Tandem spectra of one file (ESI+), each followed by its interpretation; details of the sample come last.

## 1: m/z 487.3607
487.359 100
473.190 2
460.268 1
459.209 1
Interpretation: The ion is C25H52NaO7+. Another ion of the same compound would help confirm this. Eluted at 11.3 min.

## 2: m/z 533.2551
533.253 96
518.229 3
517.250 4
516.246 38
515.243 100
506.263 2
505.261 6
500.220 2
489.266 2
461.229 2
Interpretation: Tentative composition C33H33N4O3+. Estimated probability 0.60. Eluted at 10.8 min.
Fragment ions: m/z 515.243 C33H31N4O2+ (H2O lost); m/z 533.253 C33H33N4O3+ precursor

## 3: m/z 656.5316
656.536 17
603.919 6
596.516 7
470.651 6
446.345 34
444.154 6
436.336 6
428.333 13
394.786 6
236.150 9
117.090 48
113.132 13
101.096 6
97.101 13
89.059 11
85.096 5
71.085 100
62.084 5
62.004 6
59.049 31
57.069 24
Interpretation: Likely formula C34H70O10 ([M+NH4]+, ion C34H74NO10+). Class: Organooxygen compounds. Estimated probability 0.79. Eluted at 10.9 min.
Fragment ions: m/z 57.069 C4H9+; m/z 59.049 C3H7O+; m/z 71.085 C5H11+; m/z 97.101 C7H13+; m/z 101.096 C6H13O+; m/z 113.132 C8H17+; m/z 117.090 C6H13O2+

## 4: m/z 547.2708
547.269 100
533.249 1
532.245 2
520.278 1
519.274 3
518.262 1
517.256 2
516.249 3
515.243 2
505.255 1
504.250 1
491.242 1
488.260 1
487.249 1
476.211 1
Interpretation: Tentative composition C34H35N4O3+. Estimated probability 0.54. Eluted at 11.3 min.
Fragment ions: m/z 476.211 C34H26N3+ (H9NO3 lost); m/z 491.242 C31H31N4O2+ (C3H4O lost); m/z 515.243 C33H31N4O2+ (CH4O lost); m/z 516.249 C33H32N4O2+•; m/z 519.274 C33H35N4O2+ (CO lost); m/z 532.245 C33H32N4O3+•; m/z 547.269 C34H35N4O3+ precursor
Possible structures for C34H34N4O3 [M+H]+ (probability): 0.45 C=CC1=C(C)C2=NC1=CC1=NC(=CC3=C(C)C4=C(O)C5(OC)C(=O)CCC6C(=C5C4=N3)NC(=C2)C6C)C(CC)=C1C; 0.55 other

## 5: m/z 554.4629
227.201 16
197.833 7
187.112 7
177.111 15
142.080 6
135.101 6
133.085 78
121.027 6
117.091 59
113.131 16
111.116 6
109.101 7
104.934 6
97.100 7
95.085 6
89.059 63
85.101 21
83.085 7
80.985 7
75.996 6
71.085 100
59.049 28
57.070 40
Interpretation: Likely formula C29H60O8 ([M+NH4]+, ion C29H64NO8+). Class: Organooxygen compounds. Estimated probability 0.98. Eluted at 10.8 min.
Fragment ions: m/z 57.070 C4H9+; m/z 59.049 C3H7O+; m/z 71.085 C5H11+; m/z 83.085 C6H11+; m/z 85.101 C6H13+; m/z 95.085 C7H11+; m/z 97.100 C7H13+; m/z 109.101 C8H13+; m/z 111.116 C8H15+; m/z 113.131 C8H17+; m/z 117.091 C6H13O2+; m/z 121.027 C7H5O2+; m/z 135.101 C6H15O3+; m/z 187.112 C13H15O+; m/z 227.201 C14H27O2+
Possible structures for C29H60O8 [M+NH4]+ (probability): 0.12 CCCCCCCCOCC(C)OCC(C)OCC(C)OCC(C)OCC(C)OCC(C)OCC(C)O (in silico); 0.05 CCCCCCCCCCCCCCCOCCOCCOCCOCCOCCOCCOCCO; 0.04 CCCCCCCCCCCCOCC(C)OCC(C)OCC(C)OCCOCCOCCOCCO; 0.03 CCCCCCCCCCCOCC(C)OCC(C)OCC(C)OCC(C)OCCOCCOCCO (in silico); 0.76 other

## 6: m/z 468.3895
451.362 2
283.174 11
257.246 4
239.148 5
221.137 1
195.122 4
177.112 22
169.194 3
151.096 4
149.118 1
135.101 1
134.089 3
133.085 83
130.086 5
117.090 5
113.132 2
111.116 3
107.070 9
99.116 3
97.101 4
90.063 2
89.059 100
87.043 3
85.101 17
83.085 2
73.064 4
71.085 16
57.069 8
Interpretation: Likely formula C24H50O7 ([M+NH4]+, ion C24H54NO7+). Class: Organooxygen compounds. Estimated probability 0.81. Eluted at 10.8 min.
Fragment ions: m/z 57.069 C4H9+; m/z 71.085 C5H11+; m/z 85.101 C6H13+; m/z 107.070 C4H11O3+; m/z 117.090 C6H13O2+; m/z 195.122 C8H19O5+; m/z 239.148 C10H23O6+; m/z 257.246 C16H33O2+; m/z 283.174 C12H27O7+
Possible structures for C24H50O7 [M+NH4]+ (probability): 0.38 Hexaethylene glycol monododecyl ether, CCCCCCCCCCCCOCCOCCOCCOCCOCCOCCO; 0.05 CCCCCCCCCCC(C)OCCOCCOCCOCCOCCOCCO (in silico); 0.57 other

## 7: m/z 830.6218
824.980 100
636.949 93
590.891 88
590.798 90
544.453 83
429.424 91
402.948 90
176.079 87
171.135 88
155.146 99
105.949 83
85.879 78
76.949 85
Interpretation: Tentative composition C42H88NO14+. This scan alone may not settle the call. Eluted at 11.2 min.

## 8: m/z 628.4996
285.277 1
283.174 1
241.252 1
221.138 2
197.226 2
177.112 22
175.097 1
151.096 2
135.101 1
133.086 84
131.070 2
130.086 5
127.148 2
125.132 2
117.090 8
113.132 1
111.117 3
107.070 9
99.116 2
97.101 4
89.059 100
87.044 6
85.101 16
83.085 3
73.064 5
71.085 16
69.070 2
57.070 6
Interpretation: Likely formula C32H66O10 ([M+NH4]+, ion C32H70NO10+). Class: Organooxygen compounds. Estimated probability 0.98. Eluted at 10.7 min.
Fragment ions: m/z 57.070 C4H9+; m/z 71.085 C5H11+; m/z 73.064 C4H9O+; m/z 85.101 C6H13+; m/z 87.044 C4H7O2+; m/z 89.059 C4H9O2+; m/z 107.070 C4H11O3+; m/z 117.090 C6H13O2+; m/z 133.086 C6H13O3+; m/z 177.112 C8H17O4+
Possible structures for C32H66O10 [M+NH4]+ (probability): 0.30 CCCCCCCCCCCCCCOCCOCCOCCOCCOCCOCCOCCOCCOCCO; 0.70 other

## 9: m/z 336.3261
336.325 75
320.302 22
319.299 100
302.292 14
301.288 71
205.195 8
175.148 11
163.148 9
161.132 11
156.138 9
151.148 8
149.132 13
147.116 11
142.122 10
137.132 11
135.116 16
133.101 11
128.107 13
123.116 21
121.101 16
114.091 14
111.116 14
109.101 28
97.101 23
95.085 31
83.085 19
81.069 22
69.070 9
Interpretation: Tentatively the lipid FA 22:2 amide (C22H41NO, [M+H]+). Estimated probability 0.62. Eluted at 11.4 min.
Fragment ions: m/z 69.070 C5H9+; m/z 81.069 C6H9+; m/z 83.085 C6H11+; m/z 95.085 C7H11+; m/z 97.101 C7H13+; m/z 109.101 C8H13+; m/z 111.116 C8H15+; m/z 114.091 C6H12NO+; m/z 121.101 C9H13+; m/z 123.116 C9H15+; m/z 128.107 C7H14NO+; m/z 133.101 C10H13+; m/z 135.116 C10H15+; m/z 137.132 C10H17+; m/z 142.122 C8H16NO+; m/z 147.116 C11H15+; m/z 149.132 C11H17+; m/z 151.148 C11H19+; m/z 156.138 C9H18NO+; m/z 161.132 C12H17+; m/z 163.148 C12H19+; m/z 175.148 C13H19+; m/z 205.195 C15H25+; m/z 301.288 C22H37+ (H2O + NH3 lost); m/z 319.299 C22H39O+ (NH3 lost); m/z 336.325 C22H42NO+ precursor

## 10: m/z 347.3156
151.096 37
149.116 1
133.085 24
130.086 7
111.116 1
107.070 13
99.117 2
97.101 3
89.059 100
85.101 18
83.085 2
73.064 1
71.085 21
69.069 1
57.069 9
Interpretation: Likely 2-[2-(2-tetradecoxyethoxy)ethoxy]ethanol, CCCCCCCCCCCCCCOCCOCCOCCO or a close isomer (C20H42O4, [M+H]+). Class: Organooxygen compounds. Estimated probability 0.71. Eluted at 10.7 min.
Fragment ions: m/z 57.069 C4H9+; m/z 71.085 C5H11+; m/z 85.101 C6H13+; m/z 107.070 C4H11O3+; m/z 151.096 C6H15O4+
Possible structures for C20H42O4 [M+H]+ (probability): 0.71 2-[2-(2-tetradecoxyethoxy)ethoxy]ethanol, CCCCCCCCCCCCCCOCCOCCOCCO; 0.29 other

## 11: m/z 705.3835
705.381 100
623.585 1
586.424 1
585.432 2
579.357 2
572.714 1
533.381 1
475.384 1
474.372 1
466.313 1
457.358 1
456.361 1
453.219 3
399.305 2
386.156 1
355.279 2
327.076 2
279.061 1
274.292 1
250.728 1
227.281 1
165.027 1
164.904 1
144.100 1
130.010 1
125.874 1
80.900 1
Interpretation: Tentative composition C36H58NaO12+. This scan alone may not settle the call. Eluted at 12.1 min.

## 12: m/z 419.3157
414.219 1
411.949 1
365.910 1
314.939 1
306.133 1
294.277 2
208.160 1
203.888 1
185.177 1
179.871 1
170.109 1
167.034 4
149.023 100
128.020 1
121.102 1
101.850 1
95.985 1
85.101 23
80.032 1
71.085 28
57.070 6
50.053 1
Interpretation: Tentative formulas, best first: C26H43O4+ 0.90. If right, neutral C26H42O4, [M+H]+. Assuming C26H43O4+: assigned ions: 167.034 C8H7O4+, 149.023 C8H5O3+, 85.101 C6H13+, 71.085 C5H11+, 57.070 C4H9+. Eluted at 11.6 min.

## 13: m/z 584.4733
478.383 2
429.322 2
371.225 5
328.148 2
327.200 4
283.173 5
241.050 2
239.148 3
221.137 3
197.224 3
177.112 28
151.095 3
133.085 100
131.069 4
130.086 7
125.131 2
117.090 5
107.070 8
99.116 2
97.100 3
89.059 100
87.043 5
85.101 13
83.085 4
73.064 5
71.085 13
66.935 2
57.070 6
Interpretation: Tentatively CCCCCCCCCCCCCCOCCOCCOCCOCCOCCOCCOCCOCCO or a related isomer (C30H62O9, [M+NH4]+). Class: Organooxygen compounds. Estimated probability 0.53. Eluted at 10.7 min.
Fragment ions: m/z 57.070 C4H9+; m/z 71.085 C5H11+; m/z 73.064 C4H9O+; m/z 83.085 C6H11+; m/z 85.101 C6H13+; m/z 87.043 C4H7O2+; m/z 89.059 C4H9O2+; m/z 107.070 C4H11O3+; m/z 117.090 C6H13O2+; m/z 131.069 C6H11O3+; m/z 133.085 C6H13O3+; m/z 177.112 C8H17O4+
Possible structures for C30H62O9 [M+NH4]+ (probability): 0.42 CCCCCCCCCCCCCCOCCOCCOCCOCCOCCOCCOCCOCCO; 0.58 other

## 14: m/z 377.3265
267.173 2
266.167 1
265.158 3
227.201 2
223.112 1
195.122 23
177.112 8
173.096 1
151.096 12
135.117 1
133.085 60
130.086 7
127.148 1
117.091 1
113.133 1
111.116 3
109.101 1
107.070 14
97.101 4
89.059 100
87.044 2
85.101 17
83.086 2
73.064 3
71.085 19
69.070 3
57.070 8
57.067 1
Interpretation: Tentatively 2-[2-[2-(2-tridecoxyethoxy)ethoxy]ethoxy]ethanol, CCCCCCCCCCCCCOCCOCCOCCOCCO or a related isomer (C21H44O5, [M+H]+). Class: Organooxygen compounds. Estimated probability 0.57. Eluted at 11.3 min.
Fragment ions: m/z 57.070 C4H9+; m/z 71.085 C5H11+; m/z 85.101 C6H13+; m/z 97.101 C7H13+; m/z 107.070 C4H11O3+; m/z 151.096 C6H15O4+; m/z 195.122 C8H19O5+
Possible structures for C21H44O5 [M+H]+ (probability): 0.57 2-[2-[2-(2-tridecoxyethoxy)ethoxy]ethoxy]ethanol, CCCCCCCCCCCCCOCCOCCOCCOCCO; 0.43 other

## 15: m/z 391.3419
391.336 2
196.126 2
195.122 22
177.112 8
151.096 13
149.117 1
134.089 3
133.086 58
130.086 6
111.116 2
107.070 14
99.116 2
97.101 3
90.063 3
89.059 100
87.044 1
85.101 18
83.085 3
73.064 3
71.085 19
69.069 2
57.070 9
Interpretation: Tentatively 2-[2-[2-(2-tetradecoxyethoxy)ethoxy]ethoxy]ethanol, CCCCCCCCCCCCCCOCCOCCOCCOCCO or a related isomer (C22H46O5, [M+H]+). Class: Organooxygen compounds. Estimated probability 0.64. Eluted at 10.7 min.
Fragment ions: m/z 57.070 C4H9+; m/z 71.085 C5H11+; m/z 85.101 C6H13+; m/z 107.070 C4H11O3+; m/z 151.096 C6H15O4+; m/z 195.122 C8H19O5+; m/z 391.336 C22H47O5+ precursor
Possible structures for C22H46O5 [M+H]+ (probability): 0.64 2-[2-[2-(2-tetradecoxyethoxy)ethoxy]ethoxy]ethanol, CCCCCCCCCCCCCCOCCOCCOCCOCCO; 0.36 other

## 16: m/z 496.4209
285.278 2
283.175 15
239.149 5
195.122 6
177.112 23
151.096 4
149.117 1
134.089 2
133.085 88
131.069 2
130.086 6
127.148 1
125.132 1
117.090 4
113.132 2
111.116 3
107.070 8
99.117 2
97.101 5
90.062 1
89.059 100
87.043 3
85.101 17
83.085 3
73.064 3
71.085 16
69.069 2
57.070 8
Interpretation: Tentatively 3,6,9,12,15,18-Hexaoxadotriacontan-1-ol, CCCCCCCCCCCCCCOCCOCCOCCOCCOCCOCCO or a related isomer (C26H54O7, [M+NH4]+). Class: Organooxygen compounds. Estimated probability 0.52. Eluted at 10.7 min.
Fragment ions: m/z 57.070 C4H9+; m/z 71.085 C5H11+; m/z 85.101 C6H13+; m/z 97.101 C7H13+; m/z 107.070 C4H11O3+; m/z 117.090 C6H13O2+; m/z 195.122 C8H19O5+; m/z 239.149 C10H23O6+; m/z 283.175 C12H27O7+
Possible structures for C26H54O7 [M+NH4]+ (probability): 0.35 3,6,9,12,15,18-Hexaoxadotriacontan-1-ol, CCCCCCCCCCCCCCOCCOCCOCCOCCOCCOCCO; 0.65 other

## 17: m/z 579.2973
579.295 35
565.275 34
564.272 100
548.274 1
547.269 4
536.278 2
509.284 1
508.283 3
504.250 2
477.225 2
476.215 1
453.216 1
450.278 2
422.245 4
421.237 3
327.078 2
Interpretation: Likely formula C35H38N4O4 ([M+H]+, ion C35H39N4O4+). Estimated probability 0.73. Eluted at 11.5 min.
Fragment ions: m/z 564.272 C34H36N4O4+•; m/z 579.295 C35H39N4O4+ precursor
Possible structures for C35H38N4O4 [M+H]+ (probability): 0.14 CCC1=C(C)C2=NC1=CC1=C(C)C3=C(O)CC(=C4NC(=C(C)C5=NC(=C2)C(C(C)=O)=C5C)C(C)C4CCC(=O)OC)C3=N1; 0.09 CCC(O)=C1C2=NC(=C1C)C=C1NC(=C3CC(=O)C4=C(C)C(=CC5=NC(=C2)C(C)=C5CC)N=C34)C(CCC(=O)OC)C1C; 0.77 other

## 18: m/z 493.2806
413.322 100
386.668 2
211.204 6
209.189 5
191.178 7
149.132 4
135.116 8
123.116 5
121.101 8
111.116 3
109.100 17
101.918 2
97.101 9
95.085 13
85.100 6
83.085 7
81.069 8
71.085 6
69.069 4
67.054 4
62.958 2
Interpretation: Tentative composition C22H46NaO8S+. Estimated probability 0.68. Eluted at 11.6 min.
Fragment ions: m/z 71.085 C5H11+; m/z 81.069 C6H9+; m/z 83.085 C6H11+; m/z 85.100 C6H13+; m/z 95.085 C7H11+; m/z 97.101 C7H13+; m/z 109.100 C8H13+; m/z 121.101 C9H13+; m/z 123.116 C9H15+; m/z 135.116 C10H15+; m/z 149.132 C11H17+; m/z 191.178 C14H23+; m/z 209.189 C14H25O+; m/z 211.204 C14H27O+; m/z 413.322 C22H46NaO5+ (SO3 lost)
Possible structures for C22H46O8S [M+Na]+ (probability): 0.17 CCCCCCCCCCCCCCOCCOCCOCCOCCOS(=O)(=O)O; 0.03 CCCCCCCCCCCCCCCCOCC(O)COCC(O)COS(=O)(=O)O (in silico); 0.80 other

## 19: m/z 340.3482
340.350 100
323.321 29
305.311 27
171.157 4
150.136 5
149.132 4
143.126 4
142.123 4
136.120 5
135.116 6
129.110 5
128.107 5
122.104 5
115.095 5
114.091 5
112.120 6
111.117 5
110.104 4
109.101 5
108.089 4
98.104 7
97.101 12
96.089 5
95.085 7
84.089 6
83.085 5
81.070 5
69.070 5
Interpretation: Mass differences fit NH3 to 323.321, H2O + NH3 to 305.311. Low-mass fragments fit 128.107 C7H14NO+, 114.091 C6H12NO+, 111.117 C8H15+, 109.101 C8H13+, 97.101 C7H13+, 83.085 C6H11+, 81.070 C6H9+, 69.070 C5H9+. Eluted at 11.5 min.

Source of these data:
Source given for the study: environmental samples
Instrument: LTQ Orbitrap Elite
Study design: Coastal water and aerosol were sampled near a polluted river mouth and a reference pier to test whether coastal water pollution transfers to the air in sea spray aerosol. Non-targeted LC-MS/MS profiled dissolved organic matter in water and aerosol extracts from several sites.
Extract: PPL solid-phase extraction
Site: Border Field
Material: seawater or river water
Setting: surf zone
Method: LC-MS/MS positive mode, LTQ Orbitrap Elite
Latitude and longitude as deposited: 32.54 N, 117.13 W
Dataset: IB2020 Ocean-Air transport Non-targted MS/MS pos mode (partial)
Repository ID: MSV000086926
